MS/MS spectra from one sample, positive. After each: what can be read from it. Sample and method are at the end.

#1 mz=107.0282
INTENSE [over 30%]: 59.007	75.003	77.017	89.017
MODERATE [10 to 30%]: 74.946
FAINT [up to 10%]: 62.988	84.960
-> Losses from the precursor: H2O to 89.017, CH2O to 77.017, CH4O to 75.003. It comes off at 6.3 min.

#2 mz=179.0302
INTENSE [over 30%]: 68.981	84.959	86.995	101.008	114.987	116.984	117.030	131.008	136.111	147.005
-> Losses from the precursor: CH4O to 147.005. It comes off at 6.4 min.

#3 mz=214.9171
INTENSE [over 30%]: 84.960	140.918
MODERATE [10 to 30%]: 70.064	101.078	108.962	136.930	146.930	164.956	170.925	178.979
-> Likely inorganic or metal-containing ion. A better scan would help confirm this. It comes off at 6.4 min.

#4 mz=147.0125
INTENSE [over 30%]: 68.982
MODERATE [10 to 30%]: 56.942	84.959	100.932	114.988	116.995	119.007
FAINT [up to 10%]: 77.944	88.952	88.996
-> Likely inorganic or metal-containing ion. It comes off at 6.5 min.

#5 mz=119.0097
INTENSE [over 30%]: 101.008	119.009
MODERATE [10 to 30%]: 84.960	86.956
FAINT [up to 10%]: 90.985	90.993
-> Likely inorganic or metal-containing ion. A better scan would help confirm this. It comes off at 6.5 min.

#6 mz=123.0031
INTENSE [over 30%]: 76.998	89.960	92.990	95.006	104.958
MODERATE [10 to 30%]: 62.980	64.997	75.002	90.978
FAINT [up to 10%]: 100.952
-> Losses from the precursor: CH2O2 to 76.998. It comes off at 6.6 min.

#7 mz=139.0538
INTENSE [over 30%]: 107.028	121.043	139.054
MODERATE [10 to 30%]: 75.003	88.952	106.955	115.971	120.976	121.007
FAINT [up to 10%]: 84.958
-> Tentative formulas, best first: C3H11N2O2S+, score 0.32. Losses from the precursor: H2O to 121.043, CH4O to 107.028. It comes off at 6.7 min.

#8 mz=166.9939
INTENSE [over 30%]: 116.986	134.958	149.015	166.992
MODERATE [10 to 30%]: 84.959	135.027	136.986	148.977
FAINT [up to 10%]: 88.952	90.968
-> Likely inorganic or metal-containing ion. It comes off at 6.8 min.

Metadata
MS platform: 6545 Q-TOF LC/MS
Run type: blank
Project: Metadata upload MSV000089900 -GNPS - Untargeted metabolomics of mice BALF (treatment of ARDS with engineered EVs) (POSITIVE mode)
